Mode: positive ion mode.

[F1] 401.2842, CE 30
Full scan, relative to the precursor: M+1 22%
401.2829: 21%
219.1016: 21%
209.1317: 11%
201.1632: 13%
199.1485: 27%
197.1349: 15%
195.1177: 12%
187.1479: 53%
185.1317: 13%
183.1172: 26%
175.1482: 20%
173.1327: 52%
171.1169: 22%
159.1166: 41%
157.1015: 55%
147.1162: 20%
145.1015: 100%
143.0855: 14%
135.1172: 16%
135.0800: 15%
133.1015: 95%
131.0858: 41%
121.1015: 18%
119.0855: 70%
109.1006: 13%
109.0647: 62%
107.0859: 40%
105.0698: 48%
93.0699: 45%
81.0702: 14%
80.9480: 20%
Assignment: Tentative formulas, best first: C29H37O+ (score 0.89, explains 89%). If C29H37O+: fragments: 201.1632 C15H21+, 199.1485 C15H19+, 195.1177 C15H15+, 187.1479 C14H19+, 183.1172 C14H15+, 175.1482 C13H19+, 173.1327 C13H17+, 171.1169 C13H15+, 159.1166 C12H15+, 157.1015 C12H13+, 147.1162 C11H15+, 145.1015 C11H13+, 143.0855 C11H11+, 135.1172 C10H15+, 135.0800 C9H11O+, 133.1015 C10H13+, 131.0858 C10H11+, 119.0855 C9H11+, 109.1006 C8H13+, 109.0647 C7H9O+, 107.0859 C8H11+, 105.0698 C8H9+, 93.0699 C7H9+, 81.0702 C6H9+. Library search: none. It comes off at 1.8 min.

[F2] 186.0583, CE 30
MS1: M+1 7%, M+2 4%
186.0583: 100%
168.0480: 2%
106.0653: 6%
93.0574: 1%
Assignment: Ion formula probably C8H12NO2S+. This spectrum alone may not be enough to confirm it. Confidence 0.73. It comes off at 1.8 min.
Peak formulas, by exact mass: 186.0583 precursor | 168.0480 C8H10NOS+ loss of H2O | 106.0653 C7H8N+ loss of CH4O2S | 93.0574 C6H7N+•

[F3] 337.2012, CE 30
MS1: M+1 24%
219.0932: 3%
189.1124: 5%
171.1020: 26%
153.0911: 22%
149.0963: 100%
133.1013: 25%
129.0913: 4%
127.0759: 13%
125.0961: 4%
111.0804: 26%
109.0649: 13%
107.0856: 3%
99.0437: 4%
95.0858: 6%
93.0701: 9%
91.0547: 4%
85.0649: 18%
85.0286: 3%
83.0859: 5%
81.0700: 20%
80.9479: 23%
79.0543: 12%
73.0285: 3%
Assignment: Ion C19H29O5+, likely [M+H]+ of C19H28O5; structure open. Confidence 0.89. It comes off at 1.9 min.
Peak formulas, by exact mass: 189.1124 C9H17O4+ | 171.1020 C9H15O3+ | 153.0911 C9H13O2+ | 149.0963 C10H13O+ | 133.1013 C10H13+ | 127.0759 C7H11O2+ | 125.0961 C8H13O+ | 111.0804 C7H11O+ | 109.0649 C7H9O+ | 99.0437 C5H7O2+ | 95.0858 C7H11+ | 93.0701 C7H9+ | 91.0547 C7H7+ | 85.0649 C5H9O+ | 83.0859 C6H11+ | 81.0700 C6H9+ | 79.0543 C6H7+

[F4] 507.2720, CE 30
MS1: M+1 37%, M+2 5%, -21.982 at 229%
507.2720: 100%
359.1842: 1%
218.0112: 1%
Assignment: Ion formula C29H40NaO6+; adduct and structure open. This scan alone may not settle the call. It comes off at 1.9 min.

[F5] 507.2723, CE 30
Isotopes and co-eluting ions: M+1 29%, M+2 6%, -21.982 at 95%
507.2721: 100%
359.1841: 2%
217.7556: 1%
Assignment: Ion formula C29H40NaO6+; adduct and structure open. This scan alone may not settle the call. Confidence 0.95. It comes off at 2.0 min.
Peak formulas, by exact mass: 507.2721 precursor | 359.1841 C19H28NaO5+

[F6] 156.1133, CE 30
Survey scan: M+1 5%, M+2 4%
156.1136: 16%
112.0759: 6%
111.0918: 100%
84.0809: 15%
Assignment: Ion C7H14N3O+, likely [M+H]+ of C7H13N3O; structure open. Likely class: Carboxylic acids and derivatives. Confidence 0.71. It comes off at 1.8 min.
Peak formulas, by exact mass: 156.1136 precursor | 112.0759 C6H10NO+ loss of CH4N2 | 111.0918 C6H11N2+ loss of CH3NO | 84.0809 C5H10N+ loss of C2H4N2O

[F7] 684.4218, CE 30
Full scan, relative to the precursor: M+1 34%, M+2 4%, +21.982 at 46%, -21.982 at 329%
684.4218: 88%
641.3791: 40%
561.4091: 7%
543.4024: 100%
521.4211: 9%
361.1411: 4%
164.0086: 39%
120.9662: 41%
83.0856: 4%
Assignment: Ion formula probably C34H64NNaO9P+. It comes off at 2.2 min.
Peak formulas, by exact mass: 684.4218 precursor | 641.3791 C32H59NaO9P+ loss of C2H5N | 543.4024 C32H56NaO5+ | 521.4211 C32H57O5+ | 164.0086 C2H8NNaO4P+ | 83.0856 C6H11+

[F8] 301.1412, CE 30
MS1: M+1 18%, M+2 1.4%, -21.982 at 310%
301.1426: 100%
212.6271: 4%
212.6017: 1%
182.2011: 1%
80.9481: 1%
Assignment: Ion formula C16H22NaO4+; adduct and structure open. This ion alone may not settle the call. It comes off at 1.9 min.

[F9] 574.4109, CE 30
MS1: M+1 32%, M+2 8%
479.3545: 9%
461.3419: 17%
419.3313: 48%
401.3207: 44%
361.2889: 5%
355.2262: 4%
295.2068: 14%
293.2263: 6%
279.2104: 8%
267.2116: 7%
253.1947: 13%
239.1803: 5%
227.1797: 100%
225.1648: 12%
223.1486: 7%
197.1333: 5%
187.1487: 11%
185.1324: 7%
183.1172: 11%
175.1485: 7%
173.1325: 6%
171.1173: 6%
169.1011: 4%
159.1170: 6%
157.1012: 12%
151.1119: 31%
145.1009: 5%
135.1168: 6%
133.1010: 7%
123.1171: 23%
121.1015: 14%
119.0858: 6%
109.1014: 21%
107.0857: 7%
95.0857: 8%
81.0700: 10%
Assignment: Ion C34H56NO6+, likely [M+NH4]+ of C34H52O6; structure open. Confidence 0.90. It comes off at 1.9 min.
Peak formulas, by exact mass: 461.3419 C32H45O2+ | 355.2262 C23H31O3+ | 295.2068 C21H27O+ | 293.2263 C22H29+ | 279.2104 C21H27+ | 267.2116 C20H27+ | 253.1947 C19H25+ | 239.1803 C18H23+ | 227.1797 C17H23+ | 225.1648 C17H21+ | 223.1486 C17H19+ | 197.1333 C15H17+ | 187.1487 C14H19+ | 185.1324 C14H17+ | 183.1172 C14H15+ | 175.1485 C13H19+ | 173.1325 C13H17+ | 171.1173 C13H15+ | 169.1011 C13H13+ | 159.1170 C12H15+ | 157.1012 C12H13+ | 151.1119 C10H15O+ | 145.1009 C11H13+ | 135.1168 C10H15+ | 133.1010 C10H13+ | 123.1171 C9H15+ | 119.0858 C9H11+ | 109.1014 C8H13+ | 107.0857 C8H11+ | 95.0857 C7H11+ | 81.0700 C6H9+

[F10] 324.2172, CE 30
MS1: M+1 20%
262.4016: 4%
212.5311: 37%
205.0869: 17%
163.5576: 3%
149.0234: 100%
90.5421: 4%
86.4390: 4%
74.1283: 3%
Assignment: Ion C18H30NO4+, likely [M+NH4]+ of C18H26O4; structure open. Confidence 0.98. It comes off at 1.9 min.
Peak formulas, by exact mass: 149.0234 C8H5O3+
Possible structures for C18H26O4 [M+NH4]+ (probability): 0.18 1-O-butyl 2-O-hexyl benzene-1,2-dicarboxylate, CCCCCCOC(=O)c1ccccc1C(=O)OCCCC | 0.82 not listed

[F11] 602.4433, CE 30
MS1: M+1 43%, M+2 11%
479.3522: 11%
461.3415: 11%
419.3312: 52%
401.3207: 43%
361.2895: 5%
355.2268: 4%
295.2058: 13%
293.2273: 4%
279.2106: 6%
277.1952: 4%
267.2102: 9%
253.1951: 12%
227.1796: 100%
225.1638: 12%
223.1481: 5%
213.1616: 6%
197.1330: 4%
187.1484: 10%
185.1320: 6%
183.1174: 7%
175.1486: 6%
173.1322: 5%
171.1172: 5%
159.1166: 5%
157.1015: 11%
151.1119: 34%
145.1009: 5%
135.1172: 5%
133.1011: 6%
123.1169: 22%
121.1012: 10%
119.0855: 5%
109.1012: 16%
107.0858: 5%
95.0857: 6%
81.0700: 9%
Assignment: By mass alone: 159.1166 C12H15+, 157.1015 C12H13+, 151.1119 C10H15O+, 133.1011 C10H13+, 123.1169 C9H15+, 109.1012 C8H13+, 95.0857 C7H11+, 81.0700 C6H9+. No formula scored well. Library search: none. It comes off at 1.9 min.

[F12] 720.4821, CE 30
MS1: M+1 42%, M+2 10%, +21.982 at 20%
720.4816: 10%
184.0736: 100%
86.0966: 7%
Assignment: Ion formula probably C37H71NO10P+. Confidence 0.75. It comes off at 2.2 min.
Peak formulas, by exact mass: 720.4816 precursor | 184.0736 C5H15NO4P+ | 86.0966 C5H12N+

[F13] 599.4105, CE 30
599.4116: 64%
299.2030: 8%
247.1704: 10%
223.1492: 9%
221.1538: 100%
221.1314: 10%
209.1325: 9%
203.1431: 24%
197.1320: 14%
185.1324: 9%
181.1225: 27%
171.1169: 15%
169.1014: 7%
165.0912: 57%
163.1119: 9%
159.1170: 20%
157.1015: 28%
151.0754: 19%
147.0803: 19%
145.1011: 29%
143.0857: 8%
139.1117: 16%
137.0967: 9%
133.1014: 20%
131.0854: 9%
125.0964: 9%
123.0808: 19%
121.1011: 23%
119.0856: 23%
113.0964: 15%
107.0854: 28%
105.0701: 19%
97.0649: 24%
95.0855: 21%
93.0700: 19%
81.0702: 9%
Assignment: By mass alone: 171.1169 C13H15+, 169.1014 C13H13+, 165.0912 C10H13O2+, 163.1119 C11H15O+, 159.1170 C12H15+, 157.1015 C12H13+, 147.0803 C10H11O+, 145.1011 C11H13+, 143.0857 C11H11+, 139.1117 C9H15O+, 137.0967 C9H13O+, 133.1014 C10H13+, 131.0854 C10H11+, 125.0964 C8H13O+, 123.0808 C8H11O+, 119.0856 C9H11+, 113.0964 C7H13O+, 107.0854 C8H11+, 105.0701 C8H9+, 97.0649 C6H9O+, 95.0855 C7H11+, 93.0700 C7H9+, 81.0702 C6H9+. No formula scored well. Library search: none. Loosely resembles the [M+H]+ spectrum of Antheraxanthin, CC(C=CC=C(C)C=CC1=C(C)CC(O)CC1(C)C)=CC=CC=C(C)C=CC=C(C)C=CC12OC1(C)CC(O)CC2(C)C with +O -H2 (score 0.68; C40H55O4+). It comes off at 2.1 min.

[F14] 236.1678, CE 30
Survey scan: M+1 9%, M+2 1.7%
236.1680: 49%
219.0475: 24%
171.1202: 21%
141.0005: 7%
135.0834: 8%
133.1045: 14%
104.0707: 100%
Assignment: Tentative formulas, best first: C11H26NO2S+ (score 0.51, explains 63%). If C11H26NO2S+: main product ions: 171.1202 C10H19S+, 135.0834 C6H15OS+, 133.1045 C7H17S+, 104.0707 C4H10NO2+. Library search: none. It comes off at 2.2 min.

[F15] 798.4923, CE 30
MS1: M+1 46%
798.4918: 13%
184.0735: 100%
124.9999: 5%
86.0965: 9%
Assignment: Ion formula probably C42H73NO11P+. Confidence 0.70. It comes off at 2.0 min.
Peak formulas, by exact mass: 798.4918 precursor | 184.0735 C5H15NO4P+ | 124.9999 C2H6O4P+ | 86.0965 C5H12N+

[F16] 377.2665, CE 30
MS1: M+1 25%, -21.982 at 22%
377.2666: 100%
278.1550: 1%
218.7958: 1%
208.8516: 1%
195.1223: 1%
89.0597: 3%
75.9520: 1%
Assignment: Ion formula C21H38NaO4+; adduct and structure open. This ion alone may not settle the call. It comes off at 2.2 min.

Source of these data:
Species: Arabidopsis thaliana
Instrument: Thermo Q Exactive HF hybrid Orbitrap
Sample: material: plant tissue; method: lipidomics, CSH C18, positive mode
Project: Arabidopsis Nit1 knockout metabolomics
Repository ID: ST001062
